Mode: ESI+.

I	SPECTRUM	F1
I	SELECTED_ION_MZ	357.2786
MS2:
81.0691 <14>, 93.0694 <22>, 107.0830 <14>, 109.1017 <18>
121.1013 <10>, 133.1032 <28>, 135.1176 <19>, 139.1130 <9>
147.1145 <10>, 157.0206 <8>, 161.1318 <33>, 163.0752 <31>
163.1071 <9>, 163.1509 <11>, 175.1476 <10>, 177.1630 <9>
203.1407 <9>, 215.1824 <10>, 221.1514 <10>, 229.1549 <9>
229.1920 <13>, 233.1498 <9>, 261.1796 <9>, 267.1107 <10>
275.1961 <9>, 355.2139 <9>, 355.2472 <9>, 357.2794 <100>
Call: Composition C24H37O2+; not identified further. Observed at 4.7 min.

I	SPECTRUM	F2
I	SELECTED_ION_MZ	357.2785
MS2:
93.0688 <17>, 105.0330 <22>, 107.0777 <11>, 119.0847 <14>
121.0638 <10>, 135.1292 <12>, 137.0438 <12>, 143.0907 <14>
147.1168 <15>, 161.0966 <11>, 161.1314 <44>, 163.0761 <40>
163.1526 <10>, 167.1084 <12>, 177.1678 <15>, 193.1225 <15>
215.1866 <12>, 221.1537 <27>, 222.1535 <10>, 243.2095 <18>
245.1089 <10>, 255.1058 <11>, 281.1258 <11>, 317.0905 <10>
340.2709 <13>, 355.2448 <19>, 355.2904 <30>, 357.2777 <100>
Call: Best ion formula, uncertain: C24H37O2+. Observed at 4.7 min.

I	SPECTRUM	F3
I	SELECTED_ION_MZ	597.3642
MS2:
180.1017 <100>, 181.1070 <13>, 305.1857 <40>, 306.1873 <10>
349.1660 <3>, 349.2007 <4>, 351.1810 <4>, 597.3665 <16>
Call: Likely Stercobilinogen, CCC1C(=O)NC(Cc2[nH]c(Cc3[nH]c(CC4NC(=O)C(C)C4CC)c(C)c3CCC(=O)O)c(CCC(=O)O)c2C)C1C (C33H48N4O6, [M+H]+). Likely class: Tetrapyrroles and derivatives. (p = 0.70). Observed at 4.7 min.
Ranked candidates for C33H48N4O6 [M+H]+: Stercobilinogen, CCC1C(=O)NC(Cc2[nH]c(Cc3[nH]c(CC4NC(=O)C(C)C4CC)c(C)c3CCC(=O)O)c(CCC(=O)O)c2C)C1C, p=0.70 | not listed, p=0.30

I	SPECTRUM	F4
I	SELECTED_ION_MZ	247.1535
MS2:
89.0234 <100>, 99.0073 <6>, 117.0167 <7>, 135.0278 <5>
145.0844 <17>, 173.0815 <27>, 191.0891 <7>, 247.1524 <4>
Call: Likely formula C12H22O5 ([M+H]+, ion C12H23O5+). This scan alone may not settle the call. (p = 0.91). Observed at 4.7 min.
Ranked candidates for C12H22O5 [M+H]+: dibutyl (s)-malate, CCCCOC(=O)CC(O)C(=O)OCCCC, p=0.17 | butyl 2-(2-butoxy-2-oxoethoxy)acetate, CCCCOC(=O)COCC(=O)OCCCC, p=0.05 | not listed, p=0.78

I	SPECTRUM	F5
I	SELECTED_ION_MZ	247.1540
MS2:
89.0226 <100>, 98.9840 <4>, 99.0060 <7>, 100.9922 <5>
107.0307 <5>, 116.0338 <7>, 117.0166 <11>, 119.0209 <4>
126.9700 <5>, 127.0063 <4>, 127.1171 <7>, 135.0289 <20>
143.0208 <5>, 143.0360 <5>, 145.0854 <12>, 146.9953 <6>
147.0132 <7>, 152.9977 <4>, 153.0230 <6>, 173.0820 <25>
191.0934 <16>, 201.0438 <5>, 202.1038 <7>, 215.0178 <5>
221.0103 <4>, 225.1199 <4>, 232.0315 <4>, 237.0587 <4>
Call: Best ion formula, uncertain: C12H23O5+. This scan alone may not settle the call. (p = 0.69). Observed at 4.7 min.
Ranked candidates for C12H22O5 [M+H]+: butyl 2-(2-butoxy-2-oxoethoxy)acetate, CCCCOC(=O)COCC(=O)OCCCC, p=0.21 | dibutyl (s)-malate, CCCCOC(=O)CC(O)C(=O)OCCCC, p=0.06 | not listed, p=0.73

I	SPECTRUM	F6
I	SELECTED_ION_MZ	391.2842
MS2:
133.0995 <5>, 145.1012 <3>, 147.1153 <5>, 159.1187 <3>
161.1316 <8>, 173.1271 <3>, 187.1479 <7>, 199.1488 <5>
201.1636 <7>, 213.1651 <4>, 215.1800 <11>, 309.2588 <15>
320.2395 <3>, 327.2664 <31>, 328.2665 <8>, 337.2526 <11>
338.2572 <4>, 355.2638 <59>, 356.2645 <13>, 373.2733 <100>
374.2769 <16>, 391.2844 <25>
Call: Neutral losses: H2O to 373.2733, 3 H2O to 337.2526. Tentatively 12-Ketolithocholic acid, CC(CCC(=O)O)C1CCC2C3CCC4CC(O)CCC4(C)C3CC(=O)C12C (C24H38O4, [M+H]+). Observed at 4.7 min.

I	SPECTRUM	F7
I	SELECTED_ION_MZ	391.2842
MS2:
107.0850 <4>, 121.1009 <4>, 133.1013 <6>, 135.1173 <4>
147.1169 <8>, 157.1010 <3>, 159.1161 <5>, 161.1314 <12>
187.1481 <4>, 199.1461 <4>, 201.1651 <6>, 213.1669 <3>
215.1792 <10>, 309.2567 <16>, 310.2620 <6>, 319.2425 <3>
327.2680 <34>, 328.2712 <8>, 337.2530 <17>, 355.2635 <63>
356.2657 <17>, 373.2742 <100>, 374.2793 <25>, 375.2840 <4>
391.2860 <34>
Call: Neutral losses: H2O to 373.2742, 2 H2O to 355.2635, 3 H2O to 337.2530, CH2O2 + H2O to 327.2680. Tentatively 12-Ketolithocholic acid, CC(CCC(=O)O)C1CCC2C3CCC4CC(O)CCC4(C)C3CC(=O)C12C (C24H38O4, [M+H]+). Observed at 4.7 min.

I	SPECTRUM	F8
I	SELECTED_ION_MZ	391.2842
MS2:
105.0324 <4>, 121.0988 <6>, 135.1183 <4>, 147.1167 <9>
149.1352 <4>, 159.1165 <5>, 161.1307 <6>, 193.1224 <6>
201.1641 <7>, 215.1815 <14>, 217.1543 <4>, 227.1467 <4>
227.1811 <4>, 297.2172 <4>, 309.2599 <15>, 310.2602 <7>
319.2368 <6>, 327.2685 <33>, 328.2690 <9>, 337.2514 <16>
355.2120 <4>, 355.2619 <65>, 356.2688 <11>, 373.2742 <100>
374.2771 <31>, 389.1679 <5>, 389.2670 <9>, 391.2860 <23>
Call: Neutral losses: H2O to 373.2742, 2 H2O to 355.2619, 3 H2O to 337.2514, CH2O2 + H2O to 327.2685. Tentatively 12-Ketolithocholic acid, CC(CCC(=O)O)C1CCC2C3CCC4CC(O)CCC4(C)C3CC(=O)C12C (C24H38O4, [M+H]+). Observed at 4.8 min.

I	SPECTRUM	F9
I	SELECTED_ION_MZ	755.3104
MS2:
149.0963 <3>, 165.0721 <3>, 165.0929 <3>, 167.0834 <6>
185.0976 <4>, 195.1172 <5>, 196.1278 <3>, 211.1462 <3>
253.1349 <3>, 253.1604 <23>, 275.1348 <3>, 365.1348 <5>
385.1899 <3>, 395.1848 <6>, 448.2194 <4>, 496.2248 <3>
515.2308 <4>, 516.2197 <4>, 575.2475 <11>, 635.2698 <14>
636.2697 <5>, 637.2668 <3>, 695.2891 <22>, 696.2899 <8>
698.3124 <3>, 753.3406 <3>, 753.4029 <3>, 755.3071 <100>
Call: Neutral losses: C2H4O2 to 695.2891, C6H12O6 to 575.2475. Composition C34H52NaO17+; not identified further. This scan alone may not settle the call. Observed at 4.8 min.

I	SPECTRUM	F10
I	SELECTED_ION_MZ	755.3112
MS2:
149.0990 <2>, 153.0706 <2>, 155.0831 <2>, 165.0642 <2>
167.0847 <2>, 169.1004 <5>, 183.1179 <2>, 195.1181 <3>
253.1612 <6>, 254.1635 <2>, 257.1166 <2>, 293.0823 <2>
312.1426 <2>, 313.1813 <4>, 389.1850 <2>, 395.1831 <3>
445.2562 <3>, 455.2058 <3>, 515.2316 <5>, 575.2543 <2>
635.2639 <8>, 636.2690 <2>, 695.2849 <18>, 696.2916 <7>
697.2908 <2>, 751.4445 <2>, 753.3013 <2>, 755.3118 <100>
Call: Best ion formula, uncertain: C34H52NaO17+. This scan alone may not settle the call. Observed at 4.8 min.

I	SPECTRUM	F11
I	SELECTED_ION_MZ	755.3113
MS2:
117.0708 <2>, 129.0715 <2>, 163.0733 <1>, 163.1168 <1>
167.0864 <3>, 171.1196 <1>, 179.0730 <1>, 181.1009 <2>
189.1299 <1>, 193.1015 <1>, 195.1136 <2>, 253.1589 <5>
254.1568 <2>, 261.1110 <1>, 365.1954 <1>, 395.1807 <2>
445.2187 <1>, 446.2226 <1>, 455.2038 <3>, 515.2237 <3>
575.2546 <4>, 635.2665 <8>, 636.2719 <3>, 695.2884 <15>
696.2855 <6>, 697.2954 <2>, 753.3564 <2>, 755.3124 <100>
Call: Neutral losses: C2H4O2 to 695.2884. Composition C34H52NaO17+; not identified further. This scan alone may not settle the call. (p = 0.94). Observed at 4.8 min.

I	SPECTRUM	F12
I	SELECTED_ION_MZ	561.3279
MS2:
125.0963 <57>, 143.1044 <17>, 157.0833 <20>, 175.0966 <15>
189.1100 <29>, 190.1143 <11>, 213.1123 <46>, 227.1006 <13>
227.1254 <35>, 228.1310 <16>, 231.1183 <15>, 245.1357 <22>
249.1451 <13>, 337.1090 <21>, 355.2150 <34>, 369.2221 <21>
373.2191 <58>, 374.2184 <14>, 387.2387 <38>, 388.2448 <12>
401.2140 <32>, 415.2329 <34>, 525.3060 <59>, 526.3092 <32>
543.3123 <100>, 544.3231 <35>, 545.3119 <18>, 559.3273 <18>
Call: Neutral losses: 2 H2O to 525.3060. Composition C28H49O11+; not identified further. This scan alone may not settle the call. Observed at 4.8 min.

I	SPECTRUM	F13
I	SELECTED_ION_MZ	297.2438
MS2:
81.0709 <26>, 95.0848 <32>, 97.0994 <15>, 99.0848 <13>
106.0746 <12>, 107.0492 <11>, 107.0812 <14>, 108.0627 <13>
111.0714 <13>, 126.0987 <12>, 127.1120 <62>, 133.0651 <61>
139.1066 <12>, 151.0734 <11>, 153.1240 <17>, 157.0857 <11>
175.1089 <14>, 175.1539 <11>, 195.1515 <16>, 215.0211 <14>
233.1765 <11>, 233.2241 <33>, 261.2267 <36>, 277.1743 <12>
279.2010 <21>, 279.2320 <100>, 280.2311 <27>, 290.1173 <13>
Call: Neutral losses: H2O to 279.2320. Small ions: 157.0857 C8H13O3+, 127.1120 C8H15O+. No formula scored well. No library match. Observed at 4.8 min.

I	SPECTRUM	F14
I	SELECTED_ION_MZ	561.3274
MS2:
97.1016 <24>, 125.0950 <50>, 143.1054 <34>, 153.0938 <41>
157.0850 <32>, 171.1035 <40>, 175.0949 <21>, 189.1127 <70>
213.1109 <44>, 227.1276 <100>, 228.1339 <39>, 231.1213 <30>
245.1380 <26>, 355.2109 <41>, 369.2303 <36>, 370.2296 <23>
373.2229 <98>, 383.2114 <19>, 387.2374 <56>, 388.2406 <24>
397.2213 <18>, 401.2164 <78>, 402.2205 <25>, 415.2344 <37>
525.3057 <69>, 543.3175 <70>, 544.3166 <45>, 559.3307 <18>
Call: Neutral losses: 2 H2O to 525.3057. Best ion formula, uncertain: C28H49O11+. Observed at 4.8 min.

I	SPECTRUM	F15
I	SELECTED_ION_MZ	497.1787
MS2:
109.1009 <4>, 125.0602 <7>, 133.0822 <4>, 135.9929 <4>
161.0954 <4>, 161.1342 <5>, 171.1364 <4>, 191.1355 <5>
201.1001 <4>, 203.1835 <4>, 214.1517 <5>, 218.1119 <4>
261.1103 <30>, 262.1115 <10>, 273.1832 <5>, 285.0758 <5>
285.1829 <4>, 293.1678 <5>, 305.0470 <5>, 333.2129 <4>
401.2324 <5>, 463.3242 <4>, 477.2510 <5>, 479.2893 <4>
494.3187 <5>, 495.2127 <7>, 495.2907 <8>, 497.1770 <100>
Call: Best ion formula, uncertain: C25H30NaO9+. This scan alone may not settle the call. Observed at 4.8 min.

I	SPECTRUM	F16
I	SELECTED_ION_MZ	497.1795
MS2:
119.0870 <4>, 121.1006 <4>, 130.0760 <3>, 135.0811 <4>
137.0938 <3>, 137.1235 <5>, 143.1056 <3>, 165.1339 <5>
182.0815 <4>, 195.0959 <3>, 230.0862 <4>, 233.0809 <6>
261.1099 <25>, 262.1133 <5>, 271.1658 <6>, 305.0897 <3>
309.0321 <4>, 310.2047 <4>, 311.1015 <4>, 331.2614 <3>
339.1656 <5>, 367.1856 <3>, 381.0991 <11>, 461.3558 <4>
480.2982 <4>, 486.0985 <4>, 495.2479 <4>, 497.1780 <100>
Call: Best ion formula, uncertain: C25H30NaO9+. This scan alone may not settle the call. Observed at 4.8 min.

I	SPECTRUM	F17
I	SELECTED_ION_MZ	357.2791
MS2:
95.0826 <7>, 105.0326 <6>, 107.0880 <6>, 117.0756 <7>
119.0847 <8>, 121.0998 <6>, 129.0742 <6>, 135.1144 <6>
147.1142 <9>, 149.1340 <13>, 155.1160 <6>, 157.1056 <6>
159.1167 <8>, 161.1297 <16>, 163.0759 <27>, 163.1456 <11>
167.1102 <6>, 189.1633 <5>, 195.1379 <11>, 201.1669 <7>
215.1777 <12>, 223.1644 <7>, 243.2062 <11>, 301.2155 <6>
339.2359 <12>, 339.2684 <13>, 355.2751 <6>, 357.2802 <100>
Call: Neutral losses: H2O to 339.2684, C4H8 to 301.2155. Composition C24H37O2+; not identified further. Observed at 4.8 min.

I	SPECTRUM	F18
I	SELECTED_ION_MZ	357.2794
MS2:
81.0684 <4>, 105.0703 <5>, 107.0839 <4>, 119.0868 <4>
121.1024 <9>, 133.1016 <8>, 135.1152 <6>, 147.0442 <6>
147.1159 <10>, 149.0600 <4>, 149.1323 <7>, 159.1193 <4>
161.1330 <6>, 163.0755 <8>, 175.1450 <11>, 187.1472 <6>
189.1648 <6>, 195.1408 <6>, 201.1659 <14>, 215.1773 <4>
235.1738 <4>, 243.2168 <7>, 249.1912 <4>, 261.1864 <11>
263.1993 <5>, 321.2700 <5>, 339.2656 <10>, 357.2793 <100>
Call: Best ion formula, uncertain: C24H37O2+. Observed at 4.8 min.

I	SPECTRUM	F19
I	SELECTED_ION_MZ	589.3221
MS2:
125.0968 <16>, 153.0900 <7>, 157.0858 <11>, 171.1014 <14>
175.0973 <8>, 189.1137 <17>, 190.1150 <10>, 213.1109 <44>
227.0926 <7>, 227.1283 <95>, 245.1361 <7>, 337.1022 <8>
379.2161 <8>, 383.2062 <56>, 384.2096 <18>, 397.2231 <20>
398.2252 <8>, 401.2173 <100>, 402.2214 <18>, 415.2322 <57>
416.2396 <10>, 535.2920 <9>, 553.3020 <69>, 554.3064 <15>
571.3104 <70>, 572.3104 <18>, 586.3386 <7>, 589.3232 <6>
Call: Neutral losses: H2O to 571.3104. Best ion formula, uncertain: C29H49O12+. Observed at 4.9 min.

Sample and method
Organism: Homo sapiens
MS platform: maXis
Material: feces
Dataset: Danone fermentation study
Tags: fecal, fermentation, fermented foods
